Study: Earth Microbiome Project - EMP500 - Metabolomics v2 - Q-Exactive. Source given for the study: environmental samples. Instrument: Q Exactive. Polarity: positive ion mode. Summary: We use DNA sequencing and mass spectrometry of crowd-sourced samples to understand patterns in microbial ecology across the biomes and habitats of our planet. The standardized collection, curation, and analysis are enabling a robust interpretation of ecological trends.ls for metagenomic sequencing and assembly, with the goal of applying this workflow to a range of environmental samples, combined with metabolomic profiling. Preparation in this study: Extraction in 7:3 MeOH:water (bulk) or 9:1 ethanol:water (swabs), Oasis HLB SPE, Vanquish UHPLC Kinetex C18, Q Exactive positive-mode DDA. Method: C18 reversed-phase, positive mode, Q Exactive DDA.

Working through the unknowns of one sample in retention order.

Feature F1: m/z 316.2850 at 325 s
> 316.2859 = 1.000 C18H38NO3+ (precursor)
> 87.0442 = 0.822 C4H7O2+
> 256.2638 = 0.597 C16H34NO+ (loss of C2H4O2)
> 230.2473 = 0.101 C14H32NO+ (loss of C4H6O2)
> 102.0916 = 0.094 C5H12NO+
> 88.0757 = 0.083 C4H10NO+
> 196.1722 = 0.048
> 139.1188 = 0.046
> 187.1841 = 0.045
> 50.0324 = 0.034
Identity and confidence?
Tentatively 2-[dodecyl(2-hydroxyethyl)amino]ethyl acetate, CCCCCCCCCCCCN(CCO)CCOC(C)=O or a related isomer (C18H37NO3, [M+H]+). Estimated probability 0.51.
Chance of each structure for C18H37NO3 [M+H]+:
- 2-[dodecyl(2-hydroxyethyl)amino]ethyl acetate, CCCCCCCCCCCCN(CCO)CCOC(C)=O 35%
- something else 65%

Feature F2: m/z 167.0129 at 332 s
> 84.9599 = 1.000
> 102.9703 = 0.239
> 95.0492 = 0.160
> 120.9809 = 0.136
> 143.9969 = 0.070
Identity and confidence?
Likely inorganic or metal-containing ion. Estimated probability 0.80.

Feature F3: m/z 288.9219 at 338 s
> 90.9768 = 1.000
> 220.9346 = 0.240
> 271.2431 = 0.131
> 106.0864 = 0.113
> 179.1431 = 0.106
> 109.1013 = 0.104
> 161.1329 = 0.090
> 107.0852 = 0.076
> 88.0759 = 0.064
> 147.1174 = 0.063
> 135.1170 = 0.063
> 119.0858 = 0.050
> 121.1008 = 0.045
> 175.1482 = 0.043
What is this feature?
Likely inorganic or metal-containing ion. This scan alone may not settle the call. Estimated probability 0.78.

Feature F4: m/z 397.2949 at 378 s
> 121.0649 = 1.000 C8H9O+
> 89.0598 = 0.775
> 71.0859 = 0.479 C5H11+
> 165.0910 = 0.462 C10H13O2+
> 271.1538 = 0.388 C14H23O5+
> 133.0860 = 0.304
> 85.1014 = 0.300 C6H13+
> 57.0704 = 0.236 C4H9+
> 93.0698 = 0.112 C7H9+
> 209.1172 = 0.106 C12H17O3+
> 147.0803 = 0.075 C10H11O+
> 177.1125 = 0.069
> 247.2069 = 0.069
> 291.2325 = 0.049 C19H31O2+
Best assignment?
Tentatively nonoxynol 4, CCCCCCCCCc1ccc(OCCOCCOCCOCCO)cc1 or a related isomer (C23H40O5, [M+H]+). Estimated probability 0.51.
Chance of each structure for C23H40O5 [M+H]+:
- CCCCCCC(C)(C)c1ccc(OCCOCCOCCOCCO)cc1 17%
- nonoxynol 4, CCCCCCCCCc1ccc(OCCOCCOCCOCCO)cc1 15%
- something else 68%

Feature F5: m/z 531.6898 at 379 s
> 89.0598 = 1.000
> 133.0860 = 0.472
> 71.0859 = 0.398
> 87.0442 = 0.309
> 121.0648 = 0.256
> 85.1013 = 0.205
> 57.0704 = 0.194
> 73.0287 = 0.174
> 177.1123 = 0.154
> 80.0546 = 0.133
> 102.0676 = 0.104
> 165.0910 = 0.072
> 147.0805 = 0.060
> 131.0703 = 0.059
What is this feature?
Small ions: 133.0860 C6H13O3+, 131.0703 C6H11O3+, 121.0648 C8H9O+, 89.0598 C4H9O2+, 87.0442 C4H7O2+, 85.1013 C6H13+, 73.0287 C3H5O2+, 71.0859 C5H11+. Commonly read as 133.0860 (polyethylene glycol unit), 89.0598 (polyethylene glycol unit), though other structures fit.

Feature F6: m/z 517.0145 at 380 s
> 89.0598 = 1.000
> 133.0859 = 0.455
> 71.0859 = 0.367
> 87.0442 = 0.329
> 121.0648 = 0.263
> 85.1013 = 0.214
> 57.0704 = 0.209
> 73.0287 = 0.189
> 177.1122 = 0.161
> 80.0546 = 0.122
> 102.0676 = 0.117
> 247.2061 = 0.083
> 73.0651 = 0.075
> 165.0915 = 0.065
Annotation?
Formula candidates: C15H19O16P2+ (81% of fragment height). Small ions: 165.0915 C10H13O2+, 133.0859 C6H13O3+, 121.0648 C8H9O+, 89.0598 C4H9O2+, 87.0442 C4H7O2+, 85.1013 C6H13+, 73.0651 C4H9O+, 73.0287 C3H5O2+, 71.0859 C5H11+. Commonly read as 133.0859 (polyethylene glycol unit), 89.0598 (polyethylene glycol unit), though other structures fit.

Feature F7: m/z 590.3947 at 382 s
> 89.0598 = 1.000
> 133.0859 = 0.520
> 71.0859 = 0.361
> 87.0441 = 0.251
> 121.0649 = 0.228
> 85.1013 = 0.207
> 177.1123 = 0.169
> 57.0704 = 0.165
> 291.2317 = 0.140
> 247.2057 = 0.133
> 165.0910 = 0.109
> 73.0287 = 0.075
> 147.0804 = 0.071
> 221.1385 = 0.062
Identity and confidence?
Small ions: 165.0910 C10H13O2+, 133.0859 C6H13O3+, 121.0649 C8H9O+, 89.0598 C4H9O2+, 87.0441 C4H7O2+, 85.1013 C6H13+, 73.0287 C3H5O2+, 71.0859 C5H11+, 57.0704 C4H9+. Commonly read as 133.0859 (polyethylene glycol unit), 89.0598 (polyethylene glycol unit), though other structures fit.

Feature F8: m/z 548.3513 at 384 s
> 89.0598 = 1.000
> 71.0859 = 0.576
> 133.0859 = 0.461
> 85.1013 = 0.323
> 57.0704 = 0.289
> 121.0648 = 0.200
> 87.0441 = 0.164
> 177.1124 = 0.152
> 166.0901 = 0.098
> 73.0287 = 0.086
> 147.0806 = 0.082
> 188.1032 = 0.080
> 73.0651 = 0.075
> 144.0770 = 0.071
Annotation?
Small ions: 144.0770 C5H10N3O2+, 133.0859 C6H13O3+, 121.0648 C8H9O+, 89.0598 C4H9O2+, 87.0441 C4H7O2+, 85.1013 C6H13+, 73.0651 C4H9O+, 73.0287 C3H5O2+, 71.0859 C5H11+. Commonly read as 133.0859 (polyethylene glycol unit), 89.0598 (polyethylene glycol unit), though other structures fit.

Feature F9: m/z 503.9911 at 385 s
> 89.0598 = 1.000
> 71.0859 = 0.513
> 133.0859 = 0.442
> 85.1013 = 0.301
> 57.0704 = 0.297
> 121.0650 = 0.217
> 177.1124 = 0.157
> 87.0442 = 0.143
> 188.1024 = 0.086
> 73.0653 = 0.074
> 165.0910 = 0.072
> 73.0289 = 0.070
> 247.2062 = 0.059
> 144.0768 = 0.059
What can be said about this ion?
Small ions: 165.0910 C10H13O2+, 144.0768 C5H10N3O2+, 133.0859 C6H13O3+, 121.0650 C8H9O+, 89.0598 C4H9O2+, 87.0442 C4H7O2+, 85.1013 C6H13+, 73.0653 C4H9O+, 73.0289 C3H5O2+, 71.0859 C5H11+. Commonly read as 133.0859 (polyethylene glycol unit), 89.0598 (polyethylene glycol unit), though other structures fit.

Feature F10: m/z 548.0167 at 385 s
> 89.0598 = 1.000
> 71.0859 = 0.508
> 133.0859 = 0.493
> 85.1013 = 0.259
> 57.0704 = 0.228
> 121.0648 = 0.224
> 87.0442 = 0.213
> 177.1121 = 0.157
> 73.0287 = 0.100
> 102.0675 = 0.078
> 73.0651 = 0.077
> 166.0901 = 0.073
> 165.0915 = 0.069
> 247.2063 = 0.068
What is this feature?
Small ions: 165.0915 C10H13O2+, 133.0859 C6H13O3+, 121.0648 C8H9O+, 89.0598 C4H9O2+, 87.0442 C4H7O2+, 85.1013 C6H13+, 73.0651 C4H9O+, 73.0287 C3H5O2+, 71.0859 C5H11+, 57.0704 C4H9+. Commonly read as 133.0859 (polyethylene glycol unit), 89.0598 (polyethylene glycol unit), though other structures fit.

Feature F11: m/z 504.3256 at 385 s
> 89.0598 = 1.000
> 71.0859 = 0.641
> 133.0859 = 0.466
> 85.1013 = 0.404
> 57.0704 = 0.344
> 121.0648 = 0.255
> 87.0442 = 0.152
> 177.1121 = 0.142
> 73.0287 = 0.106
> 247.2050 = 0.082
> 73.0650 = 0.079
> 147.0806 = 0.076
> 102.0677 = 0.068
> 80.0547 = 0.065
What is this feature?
Small ions: 133.0859 C6H13O3+, 121.0648 C8H9O+, 89.0598 C4H9O2+, 87.0442 C4H7O2+, 85.1013 C6H13+, 73.0650 C4H9O+, 73.0287 C3H5O2+, 71.0859 C5H11+, 57.0704 C4H9+. Commonly read as 133.0859 (polyethylene glycol unit), 89.0598 (polyethylene glycol unit), though other structures fit.

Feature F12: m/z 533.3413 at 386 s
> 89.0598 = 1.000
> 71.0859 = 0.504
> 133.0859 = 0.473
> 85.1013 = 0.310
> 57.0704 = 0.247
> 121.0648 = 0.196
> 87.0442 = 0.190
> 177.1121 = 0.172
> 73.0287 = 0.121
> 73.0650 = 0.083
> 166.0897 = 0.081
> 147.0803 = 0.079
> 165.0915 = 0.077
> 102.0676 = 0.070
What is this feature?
Small ions: 165.0915 C10H13O2+, 147.0803 C10H11O+, 133.0859 C6H13O3+, 121.0648 C8H9O+, 89.0598 C4H9O2+, 87.0442 C4H7O2+, 85.1013 C6H13+, 73.0650 C4H9O+, 73.0287 C3H5O2+, 71.0859 C5H11+. Commonly read as 133.0859 (polyethylene glycol unit), 89.0598 (polyethylene glycol unit), though other structures fit.

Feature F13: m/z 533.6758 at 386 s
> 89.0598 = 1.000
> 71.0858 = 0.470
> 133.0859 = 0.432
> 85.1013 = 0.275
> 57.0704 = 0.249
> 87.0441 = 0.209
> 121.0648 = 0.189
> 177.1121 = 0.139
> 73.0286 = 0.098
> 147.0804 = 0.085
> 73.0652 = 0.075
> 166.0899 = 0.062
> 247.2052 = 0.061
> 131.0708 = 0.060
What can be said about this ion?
Small ions: 133.0859 C6H13O3+, 131.0708 C6H11O3+, 121.0648 C8H9O+, 89.0598 C4H9O2+, 87.0441 C4H7O2+, 85.1013 C6H13+, 73.0652 C4H9O+, 73.0286 C3H5O2+, 71.0858 C5H11+, 57.0704 C4H9+. Commonly read as 133.0859 (polyethylene glycol unit), 89.0598 (polyethylene glycol unit), though other structures fit.

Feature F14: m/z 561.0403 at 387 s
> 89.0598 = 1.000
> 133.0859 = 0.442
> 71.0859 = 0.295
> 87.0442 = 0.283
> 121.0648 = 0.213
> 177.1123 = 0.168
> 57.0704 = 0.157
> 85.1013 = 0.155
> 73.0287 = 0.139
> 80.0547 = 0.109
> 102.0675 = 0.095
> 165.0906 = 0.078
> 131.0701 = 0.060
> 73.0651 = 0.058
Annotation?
Small ions: 133.0859 C6H13O3+, 131.0701 C6H11O3+, 121.0648 C8H9O+, 89.0598 C4H9O2+, 87.0442 C4H7O2+, 85.1013 C6H13+, 73.0651 C4H9O+, 73.0287 C3H5O2+, 71.0859 C5H11+, 57.0704 C4H9+. Commonly read as 133.0859 (polyethylene glycol unit), 89.0598 (polyethylene glycol unit), though other structures fit.

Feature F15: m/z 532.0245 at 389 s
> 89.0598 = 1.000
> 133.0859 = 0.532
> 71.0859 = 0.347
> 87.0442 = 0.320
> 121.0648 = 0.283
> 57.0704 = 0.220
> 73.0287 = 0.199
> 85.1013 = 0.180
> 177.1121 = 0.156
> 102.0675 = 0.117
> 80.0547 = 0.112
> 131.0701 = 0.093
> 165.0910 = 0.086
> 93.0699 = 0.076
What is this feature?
Small ions: 165.0910 C10H13O2+, 133.0859 C6H13O3+, 131.0701 C6H11O3+, 121.0648 C8H9O+, 93.0699 C7H9+, 89.0598 C4H9O2+, 87.0442 C4H7O2+, 85.1013 C6H13+, 73.0287 C3H5O2+, 71.0859 C5H11+. Commonly read as 133.0859 (polyethylene glycol unit), 89.0598 (polyethylene glycol unit), though other structures fit.

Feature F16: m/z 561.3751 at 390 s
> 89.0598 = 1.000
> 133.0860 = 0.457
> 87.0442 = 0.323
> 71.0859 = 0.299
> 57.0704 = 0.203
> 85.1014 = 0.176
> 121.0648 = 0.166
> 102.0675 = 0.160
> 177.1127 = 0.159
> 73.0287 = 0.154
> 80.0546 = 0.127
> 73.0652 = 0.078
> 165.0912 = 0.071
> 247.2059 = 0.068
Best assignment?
Formula candidates: C28H53N2O9+ (90% of fragment height). Small ions: 165.0912 C10H13O2+, 133.0860 C6H13O3+, 121.0648 C8H9O+, 89.0598 C4H9O2+, 87.0442 C4H7O2+, 85.1014 C6H13+, 73.0652 C4H9O+, 73.0287 C3H5O2+, 71.0859 C5H11+, 57.0704 C4H9+. Commonly read as 133.0860 (polyethylene glycol unit), 89.0598 (polyethylene glycol unit), though other structures fit.

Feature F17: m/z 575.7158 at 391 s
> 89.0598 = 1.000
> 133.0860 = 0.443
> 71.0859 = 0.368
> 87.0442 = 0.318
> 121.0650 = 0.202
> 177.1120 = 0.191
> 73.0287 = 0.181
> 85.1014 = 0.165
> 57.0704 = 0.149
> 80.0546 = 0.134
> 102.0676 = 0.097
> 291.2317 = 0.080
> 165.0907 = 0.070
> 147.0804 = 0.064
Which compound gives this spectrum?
Small ions: 133.0860 C6H13O3+, 121.0650 C8H9O+, 89.0598 C4H9O2+, 87.0442 C4H7O2+, 85.1014 C6H13+, 73.0287 C3H5O2+, 71.0859 C5H11+, 57.0704 C4H9+. Commonly read as 133.0860 (polyethylene glycol unit), 89.0598 (polyethylene glycol unit), though other structures fit.

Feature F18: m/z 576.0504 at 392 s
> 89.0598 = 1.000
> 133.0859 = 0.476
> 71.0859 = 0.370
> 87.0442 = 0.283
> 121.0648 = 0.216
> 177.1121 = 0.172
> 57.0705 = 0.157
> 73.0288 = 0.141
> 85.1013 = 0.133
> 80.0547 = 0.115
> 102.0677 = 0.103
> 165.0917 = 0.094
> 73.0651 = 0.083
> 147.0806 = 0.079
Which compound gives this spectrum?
Small ions: 133.0859 C6H13O3+, 121.0648 C8H9O+, 89.0598 C4H9O2+, 87.0442 C4H7O2+, 85.1013 C6H13+, 73.0651 C4H9O+, 73.0288 C3H5O2+, 71.0859 C5H11+. Commonly read as 133.0859 (polyethylene glycol unit), 89.0598 (polyethylene glycol unit), though other structures fit.

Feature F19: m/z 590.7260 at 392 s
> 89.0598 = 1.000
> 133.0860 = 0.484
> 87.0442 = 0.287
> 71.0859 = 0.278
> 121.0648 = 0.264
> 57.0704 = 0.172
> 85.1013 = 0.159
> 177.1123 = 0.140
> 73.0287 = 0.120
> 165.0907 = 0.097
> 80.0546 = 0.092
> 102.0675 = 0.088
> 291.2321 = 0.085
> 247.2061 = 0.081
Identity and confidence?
Small ions: 133.0860 C6H13O3+, 121.0648 C8H9O+, 89.0598 C4H9O2+, 87.0442 C4H7O2+, 85.1013 C6H13+, 73.0287 C3H5O2+, 71.0859 C5H11+. Commonly read as 133.0860 (polyethylene glycol unit), 89.0598 (polyethylene glycol unit), though other structures fit.

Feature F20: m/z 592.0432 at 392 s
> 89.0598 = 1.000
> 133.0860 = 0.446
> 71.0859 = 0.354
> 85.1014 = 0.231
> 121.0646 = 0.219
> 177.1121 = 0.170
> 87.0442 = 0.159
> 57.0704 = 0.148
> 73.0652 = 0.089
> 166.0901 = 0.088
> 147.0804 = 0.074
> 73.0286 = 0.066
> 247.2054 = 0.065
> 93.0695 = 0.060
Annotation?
Small ions: 133.0860 C6H13O3+, 121.0646 C8H9O+, 93.0695 C7H9+, 89.0598 C4H9O2+, 87.0442 C4H7O2+, 85.1014 C6H13+, 73.0652 C4H9O+, 73.0286 C3H5O2+, 71.0859 C5H11+, 57.0704 C4H9+. Commonly read as 133.0860 (polyethylene glycol unit), 89.0598 (polyethylene glycol unit), though other structures fit.

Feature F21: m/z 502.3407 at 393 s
> 89.0598 = 1.000 C4H9O2+
> 133.0860 = 0.475 C6H13O3+
> 71.0859 = 0.432 C5H11+
> 87.0442 = 0.330 C4H7O2+
> 121.0648 = 0.301 C8H9O+
> 85.1013 = 0.233 C6H13+
> 57.0704 = 0.201 C4H9+
> 73.0287 = 0.167 C3H5O2+
> 177.1125 = 0.148 C8H17O4+
> 102.0676 = 0.141
> 165.0909 = 0.111 C10H13O2+
> 80.0547 = 0.097
> 291.2322 = 0.077
> 147.0805 = 0.069 C10H11O+
Best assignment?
Best ion formula, uncertain: C23H52NO8S+. This spectrum alone may not be enough to confirm it. Estimated probability 0.71.
Chance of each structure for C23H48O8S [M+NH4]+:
- CCCCCCCCCCCCCCCOCCOCCOCCOCCOS(=O)(=O)O 39%
- something else 61%

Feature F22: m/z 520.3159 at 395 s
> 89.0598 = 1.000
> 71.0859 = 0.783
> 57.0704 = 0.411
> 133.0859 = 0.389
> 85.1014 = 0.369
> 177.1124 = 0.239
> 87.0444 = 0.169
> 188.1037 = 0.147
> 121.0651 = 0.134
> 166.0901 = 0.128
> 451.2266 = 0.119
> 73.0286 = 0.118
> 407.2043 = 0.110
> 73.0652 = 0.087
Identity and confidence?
Small ions: 133.0859 C6H13O3+, 121.0651 C8H9O+, 89.0598 C4H9O2+, 87.0444 C4H7O2+, 85.1014 C6H13+, 73.0652 C4H9O+, 73.0286 C3H5O2+, 71.0859 C5H11+, 57.0704 C4H9+. Commonly read as 133.0859 (polyethylene glycol unit), 89.0598 (polyethylene glycol unit), though other structures fit.

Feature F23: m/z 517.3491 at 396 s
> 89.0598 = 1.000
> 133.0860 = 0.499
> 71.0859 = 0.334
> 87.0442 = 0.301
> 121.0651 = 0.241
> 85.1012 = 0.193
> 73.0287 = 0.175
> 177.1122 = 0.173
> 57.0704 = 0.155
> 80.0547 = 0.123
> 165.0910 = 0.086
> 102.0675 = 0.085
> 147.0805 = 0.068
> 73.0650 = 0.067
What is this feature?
Formula candidates: C26H49N2O8+ (88% of fragment height). Small ions: 165.0910 C10H13O2+, 133.0860 C6H13O3+, 121.0651 C8H9O+, 89.0598 C4H9O2+, 87.0442 C4H7O2+, 85.1012 C6H13+, 73.0650 C4H9O+, 73.0287 C3H5O2+, 71.0859 C5H11+. Commonly read as 133.0860 (polyethylene glycol unit), 89.0598 (polyethylene glycol unit), though other structures fit.

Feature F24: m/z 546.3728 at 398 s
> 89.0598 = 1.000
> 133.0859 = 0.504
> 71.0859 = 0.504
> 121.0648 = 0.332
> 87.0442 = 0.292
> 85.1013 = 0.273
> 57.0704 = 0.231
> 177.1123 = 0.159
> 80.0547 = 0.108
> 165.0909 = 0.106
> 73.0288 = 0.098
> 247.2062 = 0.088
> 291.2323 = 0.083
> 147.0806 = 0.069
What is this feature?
Small ions: 133.0859 C6H13O3+, 121.0648 C8H9O+, 89.0598 C4H9O2+, 87.0442 C4H7O2+, 85.1013 C6H13+, 73.0288 C3H5O2+, 71.0859 C5H11+. Commonly read as 133.0859 (polyethylene glycol unit), 89.0598 (polyethylene glycol unit), though other structures fit.

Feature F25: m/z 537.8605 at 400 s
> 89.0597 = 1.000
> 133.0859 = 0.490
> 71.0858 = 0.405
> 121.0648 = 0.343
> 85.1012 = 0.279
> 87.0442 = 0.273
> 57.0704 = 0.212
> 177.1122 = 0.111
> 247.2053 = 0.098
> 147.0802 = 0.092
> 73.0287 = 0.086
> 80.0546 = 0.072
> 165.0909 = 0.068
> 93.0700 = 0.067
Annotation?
Small ions: 147.0802 C10H11O+, 133.0859 C6H13O3+, 121.0648 C8H9O+, 93.0700 C7H9+, 89.0597 C4H9O2+, 87.0442 C4H7O2+, 85.1012 C6H13+, 73.0287 C3H5O2+, 71.0858 C5H11+, 57.0704 C4H9+. Commonly read as 133.0859 (polyethylene glycol unit), 89.0597 (polyethylene glycol unit), though other structures fit.

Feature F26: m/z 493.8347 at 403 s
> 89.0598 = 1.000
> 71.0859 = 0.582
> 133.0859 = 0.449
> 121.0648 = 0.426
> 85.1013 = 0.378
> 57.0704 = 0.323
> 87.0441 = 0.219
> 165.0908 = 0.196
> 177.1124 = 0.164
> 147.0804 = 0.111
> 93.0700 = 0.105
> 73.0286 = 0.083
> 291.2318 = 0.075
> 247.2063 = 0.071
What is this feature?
Small ions: 133.0859 C6H13O3+, 121.0648 C8H9O+, 93.0700 C7H9+, 89.0598 C4H9O2+, 87.0441 C4H7O2+, 85.1013 C6H13+, 73.0286 C3H5O2+, 71.0859 C5H11+, 57.0704 C4H9+. Commonly read as 133.0859 (polyethylene glycol unit), 89.0598 (polyethylene glycol unit), though other structures fit.

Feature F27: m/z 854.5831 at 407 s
> 89.0598 = 1.000 C4H9O2+
> 133.0859 = 0.558 C6H13O3+
> 87.0441 = 0.324 C4H7O2+
> 71.0859 = 0.257 C5H11+
> 247.2053 = 0.188 C17H27O+
> 291.2320 = 0.150 C19H31O2+
> 85.1014 = 0.145 C6H13+
> 57.0704 = 0.136 C4H9+
> 177.1120 = 0.122 C8H17O4+
> 147.0802 = 0.119 C10H11O+
> 121.0645 = 0.090 C8H9O+
> 107.0701 = 0.057 C4H11O3+
> 175.0961 = 0.053 C8H15O4+
> 193.1212 = 0.051
Which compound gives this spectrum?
Tentatively CCCCCCCCCc1ccc(OCCOCCOCCOCCOCCOCCOCCOCCOCCOCCOCCOCCOCCOCCO)cc1 or a related isomer (C43H80O15, [M+NH4]+). Estimated probability 0.52.
Chance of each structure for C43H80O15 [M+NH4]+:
- CCCCCCCCCc1ccc(OCCOCCOCCOCCOCCOCCOCCOCCOCCOCCOCCOCCOCCOCCO)cc1 33%
- CCC(C)CCC(CC)c1ccc(OCCOCCOCCOCCOCCOCCOCCOCCOCCOCCOCCOCCOCCOCCO)cc1 6%
- CCCCCCC(C)(C)c1ccc(OCCOCCOCCOCCOCCOCCOCCOCCOCCOCCOCCOCCOCCOCCO)cc1 4%
- something else 57%

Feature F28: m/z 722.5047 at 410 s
> 89.0598 = 1.000 C4H9O2+
> 133.0860 = 0.653 C6H13O3+
> 71.0859 = 0.330 C5H11+
> 291.2317 = 0.270 C19H31O2+
> 87.0442 = 0.238 C4H7O2+
> 247.2057 = 0.193 C17H27O+
> 85.1013 = 0.175 C6H13+
> 177.1123 = 0.174 C8H17O4+
> 57.0704 = 0.155 C4H9+
> 121.0647 = 0.154 C8H9O+
> 147.0804 = 0.086 C10H11O+
> 165.0909 = 0.084 C10H13O2+
> 131.0706 = 0.065 C6H11O3+
> 149.0964 = 0.049 C10H13O+
Annotation?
Tentatively CCCCCCCCCc1ccc(OCCOCCOCCOCCOCCOCCOCCOCCOCCOCCOCCO)cc1 or a related isomer (C37H68O12, [M+NH4]+). Likely class: Phenol ethers. Estimated probability 0.53.
Chance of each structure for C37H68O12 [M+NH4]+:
- CCCCCCCCCc1ccc(OCCOCCOCCOCCOCCOCCOCCOCCOCCOCCOCCO)cc1 37%
- CCCCCCC(C)(C)c1ccc(OCCOCCOCCOCCOCCOCCOCCOCCOCCOCCOCCO)cc1 11%
- CCC(C)CCC(CC)c1ccc(OCCOCCOCCOCCOCCOCCOCCOCCOCCOCCOCCO)cc1 6%
- something else 46%

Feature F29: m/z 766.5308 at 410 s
> 89.0598 = 1.000 C4H9O2+
> 133.0860 = 0.626 C6H13O3+
> 71.0858 = 0.350 C5H11+
> 87.0442 = 0.296 C4H7O2+
> 291.2326 = 0.208 C19H31O2+
> 247.2054 = 0.181 C17H27O+
> 121.0649 = 0.163 C8H9O+
> 85.1013 = 0.148 C6H13+
> 131.0703 = 0.138 C6H11O3+
> 177.1122 = 0.137 C8H17O4+
> 147.0807 = 0.133 C10H11O+
> 57.0703 = 0.133 C4H9+
> 149.0959 = 0.074 C10H13O+
> 163.1111 = 0.059 C11H15O+
Which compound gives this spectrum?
Tentatively CCCCCCCCCc1ccc(OCCOCCOCCOCCOCCOCCOCCOCCOCCOCCOCCOCCO)cc1 or a related isomer (C39H72O13, [M+NH4]+). Estimated probability 0.53.
Chance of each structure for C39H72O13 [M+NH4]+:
- CCCCCCCCCc1ccc(OCCOCCOCCOCCOCCOCCOCCOCCOCCOCCOCCOCCO)cc1 34%
- CCCCCCC(C)(C)c1ccc(OCCOCCOCCOCCOCCOCCOCCOCCOCCOCCOCCOCCO)cc1 10%
- CCC(C)CCC(CC)c1ccc(OCCOCCOCCOCCOCCOCCOCCOCCOCCOCCOCCOCCO)cc1 6%
- CCCCC(CCCC)c1ccc(OCCOCCOCCOCCOCCOCCOCCOCCOCCOCCOCCOCCO)cc1 3%
- something else 47%
